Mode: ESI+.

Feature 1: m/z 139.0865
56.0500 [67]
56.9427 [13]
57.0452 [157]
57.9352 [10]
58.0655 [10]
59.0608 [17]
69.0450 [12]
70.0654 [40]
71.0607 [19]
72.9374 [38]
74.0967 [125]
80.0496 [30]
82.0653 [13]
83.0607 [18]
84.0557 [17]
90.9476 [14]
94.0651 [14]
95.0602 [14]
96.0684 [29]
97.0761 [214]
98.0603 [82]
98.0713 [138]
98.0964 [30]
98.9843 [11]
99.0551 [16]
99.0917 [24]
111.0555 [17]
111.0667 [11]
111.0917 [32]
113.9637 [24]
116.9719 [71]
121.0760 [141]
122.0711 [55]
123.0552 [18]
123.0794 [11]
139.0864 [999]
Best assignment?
Tentative composition C7H11N2O+. tR 11.8 min.
Peak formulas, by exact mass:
- 139.0864 = C7H11N2O+ precursor
- 123.0552 = C6H7N2O+ (CH4 lost)
- 121.0760 = C7H9N2+ (H2O lost)
- 111.0917 = C6H11N2+ (CO lost)
- 111.0555 = C5H7N2O+ (C2H4 lost)
- 99.0551 = C4H7N2O+ (C3H4 lost)
- 98.0603 = C5H8NO+ (C2H3N lost)
- 97.0761 = C5H9N2+ (C2H2O lost)
- 95.0602 = C5H7N2+ (C2H4O lost)
- 94.0651 = C6H8N+ (CH3NO lost)
- 83.0607 = C4H7N2+ (C3H4O lost)
- 82.0653 = C5H8N+ (C2H3NO lost)
- 80.0496 = C5H6N+ (C2H5NO lost)
- 71.0607 = C3H7N2+ (C4H4O lost)
- 70.0654 = C4H8N+ (C3H3NO lost)
- 69.0450 = C3H5N2+ (C4H6O lost)
- 59.0608 = C2H7N2+ (C5H4O lost)
- 58.0655 = C3H8N+ (C4H3NO lost)
- 57.0452 = C2H5N2+ (C5H6O lost)
- 56.0500 = C3H6N+ (C4H5NO lost)

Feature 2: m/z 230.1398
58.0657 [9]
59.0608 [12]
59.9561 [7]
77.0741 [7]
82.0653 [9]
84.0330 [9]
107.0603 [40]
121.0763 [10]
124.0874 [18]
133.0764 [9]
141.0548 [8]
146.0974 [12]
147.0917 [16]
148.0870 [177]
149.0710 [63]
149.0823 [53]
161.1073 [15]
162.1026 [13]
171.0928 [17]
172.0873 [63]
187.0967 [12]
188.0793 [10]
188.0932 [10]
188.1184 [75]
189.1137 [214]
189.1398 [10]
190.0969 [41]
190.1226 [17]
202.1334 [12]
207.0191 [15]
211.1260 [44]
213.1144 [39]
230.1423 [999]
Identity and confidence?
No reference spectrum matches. Ranked ion formulas (unconfirmed): C12H16N5+ (score 0.56, explains 68%). Assuming C12H16N5+: main product ions: 213.1144 C12H13N4+, 189.1137 C10H13N4+, 188.1184 C11H14N3+, 188.0932 C9H10N5+, 172.0873 C10H10N3+, 162.1026 C9H12N3+, 161.1073 C10H13N2+, 149.0823 C7H9N4+, 148.0870 C8H10N3+, 147.0917 C9H11N2+, 146.0974 C10H12N+, 133.0764 C8H9N2+, 124.0874 C6H10N3+, 121.0763 C7H9N2+, 107.0603 C6H7N2+, 82.0653 C5H8N+, 59.0608 C2H7N2+, 58.0657 C3H8N+. Precursor loses NH3 to 213.1144. tR 11.8 min.

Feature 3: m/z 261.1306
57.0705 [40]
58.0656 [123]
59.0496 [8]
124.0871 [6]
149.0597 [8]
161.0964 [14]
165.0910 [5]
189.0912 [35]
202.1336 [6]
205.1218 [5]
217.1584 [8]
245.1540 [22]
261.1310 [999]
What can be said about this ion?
Tentative composition C10H22NaO6+. Another ion of the same compound would help confirm this. tR 11.8 min.

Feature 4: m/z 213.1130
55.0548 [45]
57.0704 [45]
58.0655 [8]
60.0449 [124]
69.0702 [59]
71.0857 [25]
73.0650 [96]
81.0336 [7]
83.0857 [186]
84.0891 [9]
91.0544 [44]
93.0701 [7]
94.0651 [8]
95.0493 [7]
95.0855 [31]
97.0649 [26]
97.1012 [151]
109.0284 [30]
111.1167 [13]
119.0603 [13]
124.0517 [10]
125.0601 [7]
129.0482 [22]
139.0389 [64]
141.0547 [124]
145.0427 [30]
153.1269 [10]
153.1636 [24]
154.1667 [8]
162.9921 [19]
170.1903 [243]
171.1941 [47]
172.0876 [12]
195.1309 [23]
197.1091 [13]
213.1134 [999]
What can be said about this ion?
Likely formula C11H16O4 ([M+H]+, ion C11H17O4+). This scan alone may not settle the call. tR 11.8 min.
Peak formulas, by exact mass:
- 213.1134 = C11H17O4+ precursor
- 141.0547 = C7H9O3+ (C4H8O lost)
- 139.0389 = C7H7O3+ (C4H10O lost)
- 111.1167 = C8H15+ (C3H2O4 lost)
- 109.0284 = C6H5O2+ (C5H12O2 lost)
- 97.1012 = C7H13+ (C4H4O4 lost)
- 97.0649 = C6H9O+ (C5H8O3 lost)
- 95.0855 = C7H11+ (C4H6O4 lost)
- 91.0544 = C7H7+ (C4H10O4 lost)
- 83.0857 = C6H11+ (C5H6O4 lost)
- 73.0650 = C4H9O+ (C7H8O3 lost)
- 71.0857 = C5H11+ (C6H6O4 lost)
- 69.0702 = C5H9+ (C6H8O4 lost)
- 57.0704 = C4H9+ (C7H8O4 lost)
- 55.0548 = C4H7+ (C7H10O4 lost)

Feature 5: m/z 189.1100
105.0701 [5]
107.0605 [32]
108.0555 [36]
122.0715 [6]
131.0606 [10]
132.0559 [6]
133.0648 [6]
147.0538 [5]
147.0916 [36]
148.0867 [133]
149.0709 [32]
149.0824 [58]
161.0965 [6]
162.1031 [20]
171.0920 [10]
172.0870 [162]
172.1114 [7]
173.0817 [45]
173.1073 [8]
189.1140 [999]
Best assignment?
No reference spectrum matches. No formula scored well. Small ions: 108.0555 C5H6N3+, 107.0605 C6H7N2+. tR 11.8 min.

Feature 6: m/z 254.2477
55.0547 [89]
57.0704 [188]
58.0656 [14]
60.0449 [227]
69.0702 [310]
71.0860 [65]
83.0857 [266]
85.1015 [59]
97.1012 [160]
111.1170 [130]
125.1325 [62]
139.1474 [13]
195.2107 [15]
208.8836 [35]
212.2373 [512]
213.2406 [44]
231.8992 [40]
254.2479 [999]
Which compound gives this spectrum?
Likely formula C16H31NO ([M+H]+, ion C16H32NO+). tR 11.8 min.
Peak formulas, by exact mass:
- 254.2479 = C16H32NO+ precursor
- 212.2373 = C14H30N+ (C2H2O lost)
- 125.1325 = C9H17+ (C7H15NO lost)
- 111.1170 = C8H15+ (C8H17NO lost)
- 97.1012 = C7H13+ (C9H19NO lost)
- 85.1015 = C6H13+ (C10H19NO lost)
- 83.0857 = C6H11+ (C10H21NO lost)
- 71.0860 = C5H11+ (C11H21NO lost)
- 69.0702 = C5H9+ (C11H23NO lost)
- 60.0449 = C2H6NO+ (C14H26 lost)
- 57.0704 = C4H9+ (C12H23NO lost)
- 55.0547 = C4H7+ (C12H25NO lost)

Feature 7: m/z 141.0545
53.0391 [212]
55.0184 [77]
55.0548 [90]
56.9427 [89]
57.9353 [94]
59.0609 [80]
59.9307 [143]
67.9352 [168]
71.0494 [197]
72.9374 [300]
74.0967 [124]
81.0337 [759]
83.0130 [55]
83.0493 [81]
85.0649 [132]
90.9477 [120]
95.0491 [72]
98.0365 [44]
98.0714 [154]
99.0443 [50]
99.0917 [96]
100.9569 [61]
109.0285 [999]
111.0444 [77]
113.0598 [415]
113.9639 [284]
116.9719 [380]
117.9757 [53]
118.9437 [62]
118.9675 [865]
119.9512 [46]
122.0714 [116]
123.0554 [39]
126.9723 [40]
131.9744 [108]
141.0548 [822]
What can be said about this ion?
Tentative composition C7H9O3+. This scan alone may not settle the call. tR 11.8 min.

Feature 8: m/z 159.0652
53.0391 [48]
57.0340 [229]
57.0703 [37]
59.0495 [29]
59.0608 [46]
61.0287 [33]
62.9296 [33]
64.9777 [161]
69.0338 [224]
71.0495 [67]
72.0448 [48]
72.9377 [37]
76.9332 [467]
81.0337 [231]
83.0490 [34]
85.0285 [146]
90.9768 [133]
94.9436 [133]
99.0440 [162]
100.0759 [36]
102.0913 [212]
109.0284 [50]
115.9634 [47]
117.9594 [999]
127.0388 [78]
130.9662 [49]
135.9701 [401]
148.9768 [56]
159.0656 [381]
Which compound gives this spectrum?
Likely formula C7H10O4 ([M+H]+, ion C7H11O4+). tR 11.9 min.

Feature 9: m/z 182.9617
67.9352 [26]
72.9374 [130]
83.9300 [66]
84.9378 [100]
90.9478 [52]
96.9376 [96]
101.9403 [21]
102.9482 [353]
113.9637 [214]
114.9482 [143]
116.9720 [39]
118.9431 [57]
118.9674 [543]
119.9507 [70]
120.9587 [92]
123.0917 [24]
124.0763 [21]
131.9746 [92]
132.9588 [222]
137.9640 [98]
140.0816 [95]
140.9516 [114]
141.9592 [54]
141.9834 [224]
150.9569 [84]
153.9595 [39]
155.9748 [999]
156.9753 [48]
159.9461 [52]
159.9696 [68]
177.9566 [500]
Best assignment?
Reads as inorganic or metal-containing ion. tR 11.9 min.

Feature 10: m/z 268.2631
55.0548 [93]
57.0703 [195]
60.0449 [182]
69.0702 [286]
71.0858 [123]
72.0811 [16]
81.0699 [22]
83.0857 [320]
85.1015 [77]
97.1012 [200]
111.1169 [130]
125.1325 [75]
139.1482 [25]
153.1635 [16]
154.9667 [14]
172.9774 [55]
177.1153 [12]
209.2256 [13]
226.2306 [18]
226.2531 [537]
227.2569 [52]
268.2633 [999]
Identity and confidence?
Tentative composition C17H34NO+. tR 11.9 min.
Peak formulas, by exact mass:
- 268.2633 = C17H34NO+ precursor
- 226.2531 = C15H32N+ (C2H2O lost)
- 139.1482 = C10H19+ (C7H15NO lost)
- 125.1325 = C9H17+ (C8H17NO lost)
- 111.1169 = C8H15+ (C9H19NO lost)
- 97.1012 = C7H13+ (C10H21NO lost)
- 85.1015 = C6H13+ (C11H21NO lost)
- 83.0857 = C6H11+ (C11H23NO lost)
- 81.0699 = C6H9+ (C11H25NO lost)
- 71.0858 = C5H11+ (C12H23NO lost)
- 69.0702 = C5H9+ (C12H25NO lost)
- 60.0449 = C2H6NO+
- 57.0703 = C4H9+
- 55.0548 = C4H7+

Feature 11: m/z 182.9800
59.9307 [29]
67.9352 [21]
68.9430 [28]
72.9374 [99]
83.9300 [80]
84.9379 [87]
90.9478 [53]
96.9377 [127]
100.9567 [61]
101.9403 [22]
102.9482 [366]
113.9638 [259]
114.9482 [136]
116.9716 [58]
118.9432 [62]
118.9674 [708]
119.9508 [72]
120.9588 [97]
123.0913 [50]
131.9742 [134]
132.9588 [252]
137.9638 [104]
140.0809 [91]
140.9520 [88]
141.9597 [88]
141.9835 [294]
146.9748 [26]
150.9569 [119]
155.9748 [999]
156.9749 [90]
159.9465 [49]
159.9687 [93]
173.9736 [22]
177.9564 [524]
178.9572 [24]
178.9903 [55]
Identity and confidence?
Reads as inorganic or metal-containing ion. tR 11.9 min.

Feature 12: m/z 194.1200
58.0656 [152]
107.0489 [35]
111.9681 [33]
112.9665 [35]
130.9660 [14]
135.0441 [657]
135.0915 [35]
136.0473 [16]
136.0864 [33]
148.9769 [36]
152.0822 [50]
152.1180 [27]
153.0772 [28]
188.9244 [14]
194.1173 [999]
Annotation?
Likely formula C11H15NO2 ([M+H]+, ion C11H16NO2+). tR 11.9 min.
Peak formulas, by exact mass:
- 194.1173 = C11H16NO2+ precursor
- 135.0441 = C8H7O2+ (C3H9N lost)
- 107.0489 = C7H7O+ (C4H9NO lost)
- 58.0656 = C3H8N+ (C8H8O2 lost)

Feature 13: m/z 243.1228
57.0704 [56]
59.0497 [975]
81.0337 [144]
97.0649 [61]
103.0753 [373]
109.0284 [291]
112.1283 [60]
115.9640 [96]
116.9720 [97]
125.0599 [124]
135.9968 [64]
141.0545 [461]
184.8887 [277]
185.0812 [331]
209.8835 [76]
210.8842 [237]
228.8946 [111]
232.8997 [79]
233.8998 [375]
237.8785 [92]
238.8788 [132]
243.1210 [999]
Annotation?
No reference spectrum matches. No formula scored well. Small ions: 125.0599 C7H9O2+, 109.0284 C6H5O2+, 103.0753 C5H11O2+, 97.0649 C6H9O+, 81.0337 C5H5O+, 59.0497 C3H7O+, 57.0704 C4H9+. tR 11.9 min.

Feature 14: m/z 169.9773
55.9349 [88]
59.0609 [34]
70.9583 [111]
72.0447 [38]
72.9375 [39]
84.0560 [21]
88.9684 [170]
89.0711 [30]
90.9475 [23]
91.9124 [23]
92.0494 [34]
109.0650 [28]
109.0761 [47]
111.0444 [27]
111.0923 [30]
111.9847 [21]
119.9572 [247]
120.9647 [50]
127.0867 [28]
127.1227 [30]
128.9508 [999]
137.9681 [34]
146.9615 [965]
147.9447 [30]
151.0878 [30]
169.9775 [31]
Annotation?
Reads as inorganic or metal-containing ion. tR 11.9 min.

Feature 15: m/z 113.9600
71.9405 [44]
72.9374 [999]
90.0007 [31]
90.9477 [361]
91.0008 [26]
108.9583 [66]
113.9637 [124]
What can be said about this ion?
Reads as inorganic or metal-containing ion. tR 11.9 min.

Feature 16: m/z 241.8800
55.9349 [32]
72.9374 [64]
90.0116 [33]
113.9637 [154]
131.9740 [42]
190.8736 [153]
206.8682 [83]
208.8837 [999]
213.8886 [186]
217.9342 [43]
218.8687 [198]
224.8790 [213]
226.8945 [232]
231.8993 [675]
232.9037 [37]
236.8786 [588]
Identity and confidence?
Reads as inorganic or metal-containing ion. tR 11.9 min.

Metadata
Species: Homo sapiens
MS platform: Q Exactive
Run details: time: waking; extract: 80% methanol; material: saliva
Study: SEED - Saliva Dataset
Repository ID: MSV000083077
